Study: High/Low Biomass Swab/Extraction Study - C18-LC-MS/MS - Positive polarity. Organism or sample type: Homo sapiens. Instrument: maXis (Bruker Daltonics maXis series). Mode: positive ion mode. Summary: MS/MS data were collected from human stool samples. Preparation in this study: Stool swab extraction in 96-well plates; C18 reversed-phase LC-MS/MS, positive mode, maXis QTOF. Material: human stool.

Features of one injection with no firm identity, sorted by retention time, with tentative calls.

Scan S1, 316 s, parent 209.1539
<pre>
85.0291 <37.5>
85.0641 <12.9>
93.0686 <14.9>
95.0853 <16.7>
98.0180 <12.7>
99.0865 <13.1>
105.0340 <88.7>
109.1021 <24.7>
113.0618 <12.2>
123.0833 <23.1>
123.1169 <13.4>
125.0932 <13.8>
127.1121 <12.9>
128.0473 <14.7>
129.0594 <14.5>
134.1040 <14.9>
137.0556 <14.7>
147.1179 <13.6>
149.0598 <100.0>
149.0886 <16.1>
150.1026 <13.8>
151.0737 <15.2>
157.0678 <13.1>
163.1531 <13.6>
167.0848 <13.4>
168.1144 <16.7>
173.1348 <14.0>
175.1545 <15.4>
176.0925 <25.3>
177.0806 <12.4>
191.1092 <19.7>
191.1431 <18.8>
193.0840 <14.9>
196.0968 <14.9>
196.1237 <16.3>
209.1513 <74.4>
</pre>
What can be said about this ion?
Precursor loses H2O to 191.1431. By mass alone: 147.1179 C11H15+, 123.1169 C9H15+, 109.1021 C8H13+, 85.0291 C4H5O2+.

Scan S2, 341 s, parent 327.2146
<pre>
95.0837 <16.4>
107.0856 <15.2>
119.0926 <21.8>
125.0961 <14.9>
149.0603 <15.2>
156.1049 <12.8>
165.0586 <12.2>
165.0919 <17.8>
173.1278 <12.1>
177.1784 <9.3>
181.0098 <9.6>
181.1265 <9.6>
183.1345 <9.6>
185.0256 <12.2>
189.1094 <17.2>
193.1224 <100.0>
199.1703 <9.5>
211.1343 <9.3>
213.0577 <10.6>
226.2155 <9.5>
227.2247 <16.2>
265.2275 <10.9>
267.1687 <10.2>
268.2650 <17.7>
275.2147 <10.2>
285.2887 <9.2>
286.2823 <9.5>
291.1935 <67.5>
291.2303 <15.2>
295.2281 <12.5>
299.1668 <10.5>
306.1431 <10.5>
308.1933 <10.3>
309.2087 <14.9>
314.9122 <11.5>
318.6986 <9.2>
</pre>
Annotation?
Tentative formulas, best first: C18H31O5+ 0.09. Precursor loses 2 H2O to 291.1935. By mass alone: 107.0856 C8H11+.

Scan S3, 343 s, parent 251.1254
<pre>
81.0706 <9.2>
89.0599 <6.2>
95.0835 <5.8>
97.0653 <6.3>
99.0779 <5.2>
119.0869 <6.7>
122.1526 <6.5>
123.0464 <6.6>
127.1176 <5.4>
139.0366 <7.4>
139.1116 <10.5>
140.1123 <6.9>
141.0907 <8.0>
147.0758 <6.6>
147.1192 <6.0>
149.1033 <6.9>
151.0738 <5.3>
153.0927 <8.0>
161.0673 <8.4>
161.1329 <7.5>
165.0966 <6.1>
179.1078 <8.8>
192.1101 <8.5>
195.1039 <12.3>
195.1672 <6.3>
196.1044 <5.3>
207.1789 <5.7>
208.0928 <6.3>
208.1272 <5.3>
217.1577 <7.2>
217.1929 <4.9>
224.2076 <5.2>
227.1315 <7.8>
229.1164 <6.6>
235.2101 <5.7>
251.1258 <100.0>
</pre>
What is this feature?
Tentative composition C12H20NaO4+. This spectrum alone may not be enough to confirm it.

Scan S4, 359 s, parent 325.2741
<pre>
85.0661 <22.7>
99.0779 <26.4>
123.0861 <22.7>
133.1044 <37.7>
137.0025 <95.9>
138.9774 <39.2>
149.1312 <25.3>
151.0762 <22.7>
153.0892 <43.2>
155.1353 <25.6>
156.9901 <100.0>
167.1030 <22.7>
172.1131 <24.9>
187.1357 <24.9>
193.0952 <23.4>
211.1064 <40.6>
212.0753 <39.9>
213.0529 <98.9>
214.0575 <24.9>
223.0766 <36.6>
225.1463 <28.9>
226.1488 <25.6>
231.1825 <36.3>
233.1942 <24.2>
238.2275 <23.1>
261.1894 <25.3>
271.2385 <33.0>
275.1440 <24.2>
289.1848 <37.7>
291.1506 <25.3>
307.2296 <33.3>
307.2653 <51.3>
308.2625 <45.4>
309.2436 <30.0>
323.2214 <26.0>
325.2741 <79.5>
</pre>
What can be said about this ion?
Precursor loses H2O to 307.2653. By mass alone: 85.0661 C5H9O+.

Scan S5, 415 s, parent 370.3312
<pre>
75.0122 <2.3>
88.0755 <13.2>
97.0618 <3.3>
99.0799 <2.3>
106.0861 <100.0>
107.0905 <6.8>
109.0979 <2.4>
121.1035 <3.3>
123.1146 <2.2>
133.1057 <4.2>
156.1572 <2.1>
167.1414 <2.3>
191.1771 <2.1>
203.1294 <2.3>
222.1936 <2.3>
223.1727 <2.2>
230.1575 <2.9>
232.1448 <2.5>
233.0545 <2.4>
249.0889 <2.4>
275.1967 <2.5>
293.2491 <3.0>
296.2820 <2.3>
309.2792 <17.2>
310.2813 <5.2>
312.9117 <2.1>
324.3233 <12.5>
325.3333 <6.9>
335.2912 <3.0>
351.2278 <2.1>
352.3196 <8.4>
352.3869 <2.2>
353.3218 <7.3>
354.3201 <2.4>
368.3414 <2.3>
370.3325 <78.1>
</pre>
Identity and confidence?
Tentatively the lipid FA 18:1 amide of diethanolamine (C22H43NO3, [M+H]+).
Peaks:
  88.0755: C4H10NO+
  106.0861: C4H12NO2+
  309.2792: C20H37O2+ (C2H7NO lost)
  324.3233: C21H42NO+ (CH2O2 lost)
  352.3196: C22H42NO2+ (H2O lost)
  370.3325: C22H44NO3+ precursor

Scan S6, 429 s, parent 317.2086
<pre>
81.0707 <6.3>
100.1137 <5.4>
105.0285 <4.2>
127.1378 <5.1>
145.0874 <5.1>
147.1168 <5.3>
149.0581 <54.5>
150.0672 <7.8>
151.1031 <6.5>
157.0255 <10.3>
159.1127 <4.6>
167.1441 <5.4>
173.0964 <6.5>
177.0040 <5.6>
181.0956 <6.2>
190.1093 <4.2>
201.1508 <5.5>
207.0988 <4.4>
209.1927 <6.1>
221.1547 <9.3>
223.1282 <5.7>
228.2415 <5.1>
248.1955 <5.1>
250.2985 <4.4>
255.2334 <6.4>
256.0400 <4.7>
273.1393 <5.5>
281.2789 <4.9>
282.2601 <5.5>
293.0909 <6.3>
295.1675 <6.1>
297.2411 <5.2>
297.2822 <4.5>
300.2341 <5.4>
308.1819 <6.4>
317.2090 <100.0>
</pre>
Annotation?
By mass alone: 100.1137 C6H14N+, 81.0707 C6H9+.

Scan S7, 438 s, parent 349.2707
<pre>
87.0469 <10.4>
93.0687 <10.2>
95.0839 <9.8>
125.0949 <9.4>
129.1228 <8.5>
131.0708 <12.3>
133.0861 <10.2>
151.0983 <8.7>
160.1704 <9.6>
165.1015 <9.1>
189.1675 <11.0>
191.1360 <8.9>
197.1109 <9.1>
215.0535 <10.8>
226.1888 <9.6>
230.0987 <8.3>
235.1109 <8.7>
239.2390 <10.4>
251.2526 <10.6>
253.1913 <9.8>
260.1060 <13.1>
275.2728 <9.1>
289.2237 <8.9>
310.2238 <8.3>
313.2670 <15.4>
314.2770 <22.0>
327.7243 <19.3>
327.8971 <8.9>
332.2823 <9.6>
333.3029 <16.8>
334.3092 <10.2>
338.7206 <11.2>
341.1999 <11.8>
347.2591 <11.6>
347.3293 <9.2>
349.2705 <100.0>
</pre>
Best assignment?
Tentative composition C20H38NaO3+. Another ion of the same compound would help confirm this.

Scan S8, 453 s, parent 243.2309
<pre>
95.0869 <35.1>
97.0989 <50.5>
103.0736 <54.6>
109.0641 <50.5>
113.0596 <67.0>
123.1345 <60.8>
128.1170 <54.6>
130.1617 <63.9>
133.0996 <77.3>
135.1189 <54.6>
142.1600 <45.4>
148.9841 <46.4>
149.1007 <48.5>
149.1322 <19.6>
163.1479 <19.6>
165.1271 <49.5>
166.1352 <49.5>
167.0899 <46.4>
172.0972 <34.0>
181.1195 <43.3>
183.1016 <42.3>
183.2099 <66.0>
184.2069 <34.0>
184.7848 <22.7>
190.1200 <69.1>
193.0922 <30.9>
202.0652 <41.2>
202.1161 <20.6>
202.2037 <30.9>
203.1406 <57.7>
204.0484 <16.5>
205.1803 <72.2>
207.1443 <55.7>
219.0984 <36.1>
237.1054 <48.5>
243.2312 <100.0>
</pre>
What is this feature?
Tentative composition C15H31O2+. This scan alone may not settle the call. Much of the strong signal is not assigned to this ion.

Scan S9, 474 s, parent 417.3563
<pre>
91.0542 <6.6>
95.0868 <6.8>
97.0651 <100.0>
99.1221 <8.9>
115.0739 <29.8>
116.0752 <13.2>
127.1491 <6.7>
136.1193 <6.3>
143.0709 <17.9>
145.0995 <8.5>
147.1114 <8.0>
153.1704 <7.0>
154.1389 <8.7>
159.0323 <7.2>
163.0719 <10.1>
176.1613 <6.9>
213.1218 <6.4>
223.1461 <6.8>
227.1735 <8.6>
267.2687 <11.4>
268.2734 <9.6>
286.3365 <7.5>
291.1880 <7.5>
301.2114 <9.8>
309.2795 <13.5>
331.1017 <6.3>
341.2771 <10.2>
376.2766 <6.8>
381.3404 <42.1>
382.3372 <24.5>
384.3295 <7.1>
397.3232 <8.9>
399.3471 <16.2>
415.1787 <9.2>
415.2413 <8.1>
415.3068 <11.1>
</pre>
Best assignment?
Tentative formulas, best first: C24H49O5+ 0.70. The first would be C24H48O5 as [M+H]+. Assuming C24H49O5+: peaks explained: 399.3471 C24H47O4+, 267.2687 C18H35O+, 143.0709 C7H11O3+, 127.1491 C9H19+, 115.0739 C6H11O2+, 97.0651 C6H9O+, 95.0868 C7H11+, 91.0542 C7H7+. Precursor loses H2O to 399.3471.

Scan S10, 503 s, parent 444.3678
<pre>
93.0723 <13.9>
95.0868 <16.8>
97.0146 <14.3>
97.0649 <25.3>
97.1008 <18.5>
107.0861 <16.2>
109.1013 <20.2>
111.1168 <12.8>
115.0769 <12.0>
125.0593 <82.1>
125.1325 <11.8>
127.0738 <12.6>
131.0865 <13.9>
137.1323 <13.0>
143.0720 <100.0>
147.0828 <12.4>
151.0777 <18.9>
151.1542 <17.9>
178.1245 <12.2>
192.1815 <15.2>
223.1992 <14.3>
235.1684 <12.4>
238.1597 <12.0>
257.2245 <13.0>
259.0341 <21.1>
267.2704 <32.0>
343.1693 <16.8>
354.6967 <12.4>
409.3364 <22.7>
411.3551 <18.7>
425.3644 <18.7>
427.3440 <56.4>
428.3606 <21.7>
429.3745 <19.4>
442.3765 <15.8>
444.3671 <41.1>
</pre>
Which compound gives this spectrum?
Tentative composition C25H50NO5+.
Peaks:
  95.0868: C7H11+
  97.0146: CH5O5+
  97.0649: C6H9O+
  97.1008: C7H13+
  107.0861: C8H11+
  109.1013: C8H13+
  111.1168: C8H15+
  115.0769: C6H11O2+
  125.0593: C7H9O2+
  125.1325: C9H17+
  131.0865: C10H11+
  137.1323: C10H17+
  178.1245: C11H16NO+
  235.1684: C15H23O2+
  267.2704: C18H35O+
  427.3440: C25H47O5+ (NH3 lost)
  444.3671: C25H50NO5+ precursor

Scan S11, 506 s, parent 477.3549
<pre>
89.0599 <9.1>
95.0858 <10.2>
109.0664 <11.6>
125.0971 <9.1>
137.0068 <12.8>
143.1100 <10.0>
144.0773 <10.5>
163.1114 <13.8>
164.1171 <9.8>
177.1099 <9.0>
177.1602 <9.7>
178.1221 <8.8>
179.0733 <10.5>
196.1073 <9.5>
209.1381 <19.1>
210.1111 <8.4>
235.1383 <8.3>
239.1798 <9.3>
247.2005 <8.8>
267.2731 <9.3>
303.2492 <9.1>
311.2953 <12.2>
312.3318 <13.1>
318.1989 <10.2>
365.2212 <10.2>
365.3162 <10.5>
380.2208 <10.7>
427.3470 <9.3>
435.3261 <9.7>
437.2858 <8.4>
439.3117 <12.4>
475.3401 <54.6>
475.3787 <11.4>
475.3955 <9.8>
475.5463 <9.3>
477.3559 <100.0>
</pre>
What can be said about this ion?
By mass alone: 109.0664 C7H9O+, 95.0858 C7H11+, 89.0599 C4H9O2+. Often a marker: 89.0599 (polyethylene glycol unit); isomers are possible.

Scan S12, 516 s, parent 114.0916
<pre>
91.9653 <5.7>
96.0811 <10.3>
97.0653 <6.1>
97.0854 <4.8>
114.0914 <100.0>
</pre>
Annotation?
C6H12NO+; most likely C6H11NO as [M+H]+. No structure assigned.
Peaks:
  96.0811: C6H10N+ (H2O lost)
  97.0653: C6H9O+ (NH3 lost)
  114.0914: C6H12NO+ precursor

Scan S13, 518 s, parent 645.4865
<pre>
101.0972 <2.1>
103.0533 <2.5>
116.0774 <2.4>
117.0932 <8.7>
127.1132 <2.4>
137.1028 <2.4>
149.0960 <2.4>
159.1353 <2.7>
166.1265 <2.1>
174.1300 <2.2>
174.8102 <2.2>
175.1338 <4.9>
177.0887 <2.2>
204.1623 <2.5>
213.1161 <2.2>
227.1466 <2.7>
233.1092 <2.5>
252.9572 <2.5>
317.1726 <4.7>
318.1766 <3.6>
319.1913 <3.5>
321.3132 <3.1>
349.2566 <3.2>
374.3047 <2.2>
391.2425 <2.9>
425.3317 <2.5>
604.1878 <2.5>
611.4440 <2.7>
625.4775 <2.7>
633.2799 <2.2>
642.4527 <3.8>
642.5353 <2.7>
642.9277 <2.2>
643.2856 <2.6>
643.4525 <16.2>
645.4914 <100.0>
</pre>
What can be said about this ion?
Precursor loses HF to 625.4775. By mass alone: 127.1132 C8H15O+, 101.0972 C6H13O+.

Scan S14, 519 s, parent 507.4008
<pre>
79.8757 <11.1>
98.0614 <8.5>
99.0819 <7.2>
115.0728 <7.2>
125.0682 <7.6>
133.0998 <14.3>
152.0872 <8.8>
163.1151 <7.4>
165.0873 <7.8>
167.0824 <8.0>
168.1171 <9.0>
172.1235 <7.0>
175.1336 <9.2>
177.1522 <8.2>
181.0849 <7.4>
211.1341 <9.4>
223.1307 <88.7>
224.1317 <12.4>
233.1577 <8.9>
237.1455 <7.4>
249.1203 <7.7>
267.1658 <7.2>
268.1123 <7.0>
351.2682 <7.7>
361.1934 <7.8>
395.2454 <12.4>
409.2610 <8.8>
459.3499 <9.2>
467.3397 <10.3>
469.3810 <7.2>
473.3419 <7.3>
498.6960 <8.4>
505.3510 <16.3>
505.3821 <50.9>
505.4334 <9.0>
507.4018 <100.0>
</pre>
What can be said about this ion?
By mass alone: 99.0819 C6H11O+, 98.0614 C5H8NO+.

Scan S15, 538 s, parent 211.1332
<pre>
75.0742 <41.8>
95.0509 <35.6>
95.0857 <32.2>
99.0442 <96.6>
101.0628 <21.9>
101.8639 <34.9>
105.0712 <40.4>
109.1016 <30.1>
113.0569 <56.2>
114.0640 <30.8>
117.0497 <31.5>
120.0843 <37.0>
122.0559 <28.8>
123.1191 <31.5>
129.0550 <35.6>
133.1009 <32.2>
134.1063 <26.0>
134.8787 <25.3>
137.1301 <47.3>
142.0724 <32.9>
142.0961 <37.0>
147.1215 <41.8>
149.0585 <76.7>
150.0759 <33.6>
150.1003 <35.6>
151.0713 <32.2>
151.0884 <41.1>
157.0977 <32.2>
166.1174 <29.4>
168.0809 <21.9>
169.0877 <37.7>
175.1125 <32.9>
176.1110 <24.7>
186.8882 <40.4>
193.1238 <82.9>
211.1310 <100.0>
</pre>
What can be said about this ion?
Ion formula C12H19O3+; adduct and structure open. Much of the strong signal is not assigned to this ion.

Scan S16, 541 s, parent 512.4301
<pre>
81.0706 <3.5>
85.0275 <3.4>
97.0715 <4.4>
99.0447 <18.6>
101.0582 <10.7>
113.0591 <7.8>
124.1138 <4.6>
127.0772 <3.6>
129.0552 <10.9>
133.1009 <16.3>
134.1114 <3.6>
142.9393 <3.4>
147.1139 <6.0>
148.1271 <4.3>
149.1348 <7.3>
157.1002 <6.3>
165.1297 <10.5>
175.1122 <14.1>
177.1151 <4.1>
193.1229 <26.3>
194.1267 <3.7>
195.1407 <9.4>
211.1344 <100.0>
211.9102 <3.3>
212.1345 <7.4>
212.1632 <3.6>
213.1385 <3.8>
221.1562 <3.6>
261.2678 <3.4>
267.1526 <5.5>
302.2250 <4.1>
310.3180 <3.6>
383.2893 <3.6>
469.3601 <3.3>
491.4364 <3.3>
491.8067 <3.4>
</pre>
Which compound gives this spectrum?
Tentative composition C30H58NO5+.
Peaks:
  99.0447: C5H7O2+
  113.0591: C6H9O2+
  129.0552: C6H9O3+
  133.1009: C10H13+
  157.1002: C12H13+
  175.1122: C12H15O+
  193.1229: C12H17O2+
  211.1344: C12H19O3+

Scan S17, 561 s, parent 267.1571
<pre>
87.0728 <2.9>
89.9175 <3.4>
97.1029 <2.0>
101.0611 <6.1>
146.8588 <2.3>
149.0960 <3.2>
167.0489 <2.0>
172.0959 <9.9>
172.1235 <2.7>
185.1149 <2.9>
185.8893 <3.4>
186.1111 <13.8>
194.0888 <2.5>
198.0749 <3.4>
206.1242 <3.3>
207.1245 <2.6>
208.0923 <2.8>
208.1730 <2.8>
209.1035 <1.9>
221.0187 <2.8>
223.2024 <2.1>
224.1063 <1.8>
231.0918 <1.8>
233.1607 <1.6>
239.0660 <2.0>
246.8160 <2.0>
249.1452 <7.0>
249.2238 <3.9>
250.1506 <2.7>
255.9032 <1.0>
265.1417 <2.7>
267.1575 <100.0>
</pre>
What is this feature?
Tentative formulas, best first: C10H23N2O6+ 0.18. Precursor loses H2O to 249.1452. By mass alone: 101.0611 C5H9O2+.
